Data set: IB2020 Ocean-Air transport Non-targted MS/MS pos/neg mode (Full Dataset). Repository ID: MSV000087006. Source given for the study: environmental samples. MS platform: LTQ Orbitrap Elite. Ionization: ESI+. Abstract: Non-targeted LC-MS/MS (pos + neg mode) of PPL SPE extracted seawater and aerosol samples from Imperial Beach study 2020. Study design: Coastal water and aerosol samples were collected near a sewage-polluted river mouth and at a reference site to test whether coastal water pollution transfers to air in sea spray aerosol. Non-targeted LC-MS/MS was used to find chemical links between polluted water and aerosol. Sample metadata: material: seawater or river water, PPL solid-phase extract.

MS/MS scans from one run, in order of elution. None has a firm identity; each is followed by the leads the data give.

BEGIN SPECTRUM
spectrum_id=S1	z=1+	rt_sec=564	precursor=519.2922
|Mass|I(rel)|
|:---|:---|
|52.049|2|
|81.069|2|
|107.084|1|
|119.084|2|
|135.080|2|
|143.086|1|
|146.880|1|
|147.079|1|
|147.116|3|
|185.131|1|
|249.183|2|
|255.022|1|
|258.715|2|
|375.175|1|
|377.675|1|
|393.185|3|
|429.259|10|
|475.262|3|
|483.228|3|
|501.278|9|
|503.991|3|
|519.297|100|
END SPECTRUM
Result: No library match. No formula scored well. By mass alone: 147.116 C11H15+, 135.080 C9H11O+, 81.069 C6H9+.

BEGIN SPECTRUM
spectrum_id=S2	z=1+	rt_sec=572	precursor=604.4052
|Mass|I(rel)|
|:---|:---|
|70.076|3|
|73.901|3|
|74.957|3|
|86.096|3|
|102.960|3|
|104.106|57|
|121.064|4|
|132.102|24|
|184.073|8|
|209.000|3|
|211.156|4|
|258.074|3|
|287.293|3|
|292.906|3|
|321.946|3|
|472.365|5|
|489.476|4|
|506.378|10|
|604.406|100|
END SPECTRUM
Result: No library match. No formula scored well. By mass alone: 132.102 C6H14NO2+, 121.064 C8H9O+, 104.106 C5H14NO+, 86.096 C5H12N+. Commonly read as 104.106 (choline), though other structures fit.

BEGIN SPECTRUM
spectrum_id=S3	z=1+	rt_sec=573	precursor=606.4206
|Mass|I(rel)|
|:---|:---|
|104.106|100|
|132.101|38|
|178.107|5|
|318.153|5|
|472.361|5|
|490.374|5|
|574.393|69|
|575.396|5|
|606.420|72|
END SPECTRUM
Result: Best ion formula, uncertain: C31H60NO10+. This spectrum alone may not be enough to confirm it.
Fragment ions: m/z 606.420 C31H60NO10+ (precursor); m/z 574.393 C30H56NO9+ loss of CH4O; m/z 472.361 C26H50NO6+; m/z 318.153 C14H24NO7+; m/z 178.107 C7H16NO4+

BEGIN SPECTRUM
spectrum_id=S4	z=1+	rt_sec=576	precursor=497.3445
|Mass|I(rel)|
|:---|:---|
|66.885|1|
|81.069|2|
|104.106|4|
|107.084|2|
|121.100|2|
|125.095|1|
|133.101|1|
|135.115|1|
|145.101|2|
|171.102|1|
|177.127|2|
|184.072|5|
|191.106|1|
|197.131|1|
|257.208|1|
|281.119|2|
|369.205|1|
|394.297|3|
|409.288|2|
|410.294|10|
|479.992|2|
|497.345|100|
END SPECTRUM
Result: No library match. No formula scored well. By mass alone: 145.101 C11H13+, 133.101 C10H13+, 125.095 C8H13O+, 121.100 C9H13+, 104.106 C5H14NO+, 81.069 C6H9+. Commonly read as 104.106 (choline), though other structures fit.

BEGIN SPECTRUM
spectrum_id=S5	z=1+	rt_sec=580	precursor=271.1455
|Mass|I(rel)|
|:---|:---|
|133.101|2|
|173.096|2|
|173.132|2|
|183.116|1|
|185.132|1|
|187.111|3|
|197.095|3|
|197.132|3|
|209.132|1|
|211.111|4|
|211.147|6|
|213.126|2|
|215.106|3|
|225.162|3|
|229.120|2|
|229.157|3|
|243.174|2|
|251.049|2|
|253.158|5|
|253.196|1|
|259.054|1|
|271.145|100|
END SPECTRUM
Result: Probably not a sample metabolite as such: calcium adduct ion, CaC12H25NO3+.

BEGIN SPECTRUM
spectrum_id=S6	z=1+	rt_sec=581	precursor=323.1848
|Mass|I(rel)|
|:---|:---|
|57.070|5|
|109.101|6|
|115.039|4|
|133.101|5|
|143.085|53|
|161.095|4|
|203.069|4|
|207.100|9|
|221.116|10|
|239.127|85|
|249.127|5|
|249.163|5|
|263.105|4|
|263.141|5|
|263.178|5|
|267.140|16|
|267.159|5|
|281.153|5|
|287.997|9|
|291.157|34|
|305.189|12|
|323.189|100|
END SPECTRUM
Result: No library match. Ranked ion formulas (unconfirmed): C18H27O5+ (60% of fragment height). Precursor loses CH4O to 291.157. By mass alone: 143.085 C11H11+, 133.101 C10H13+, 115.039 C5H7O3+, 109.101 C8H13+, 57.070 C4H9+.

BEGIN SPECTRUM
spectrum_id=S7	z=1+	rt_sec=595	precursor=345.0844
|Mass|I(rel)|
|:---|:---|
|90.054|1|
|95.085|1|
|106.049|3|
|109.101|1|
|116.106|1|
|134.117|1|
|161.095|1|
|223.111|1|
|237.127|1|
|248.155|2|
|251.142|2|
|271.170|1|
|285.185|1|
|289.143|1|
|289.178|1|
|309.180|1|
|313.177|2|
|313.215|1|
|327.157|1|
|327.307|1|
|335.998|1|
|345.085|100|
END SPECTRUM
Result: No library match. No formula scored well. By mass alone: 134.117 C6H16NO2+, 116.106 C6H14NO+, 109.101 C8H13+, 106.049 C3H8NO3+, 95.085 C7H11+, 90.054 C3H8NO2+.

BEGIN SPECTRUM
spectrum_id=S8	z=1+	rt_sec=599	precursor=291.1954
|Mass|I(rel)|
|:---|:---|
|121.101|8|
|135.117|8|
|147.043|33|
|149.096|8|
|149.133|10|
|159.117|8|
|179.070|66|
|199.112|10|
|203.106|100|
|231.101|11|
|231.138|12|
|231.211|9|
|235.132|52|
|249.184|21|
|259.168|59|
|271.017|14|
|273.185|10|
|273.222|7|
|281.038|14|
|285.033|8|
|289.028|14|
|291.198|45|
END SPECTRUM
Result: [M+H]+ of C18H26O3; a weak lead is COC(=O)C=Cc1cc(C(C)(C)C)c(O)c(C(C)(C)C)c1 or something close to it.
Fragment ions: m/z 291.198 C18H27O3+ (precursor); m/z 259.168 C17H23O2+ loss of CH4O; m/z 249.184 C16H25O2+ loss of C2H2O; m/z 235.132 C14H19O3+ loss of C4H8; m/z 203.106 C13H15O2+ loss of C5H12O; m/z 179.070 C10H11O3+; m/z 159.117 C12H15+; m/z 149.133 C11H17+; m/z 149.096 C10H13O+; m/z 147.043 C9H7O2+; m/z 135.117 C10H15+; m/z 121.101 C9H13+
Possible structures for C18H26O3 [M+H]+ (probability): 0.27 COC(=O)C=Cc1cc(C(C)(C)C)c(O)c(C(C)(C)C)c1; 0.03 COC(=O)C=Cc1cc(C(C)(C)C)cc(C(C)(C)C)c1O; 0.70 something else
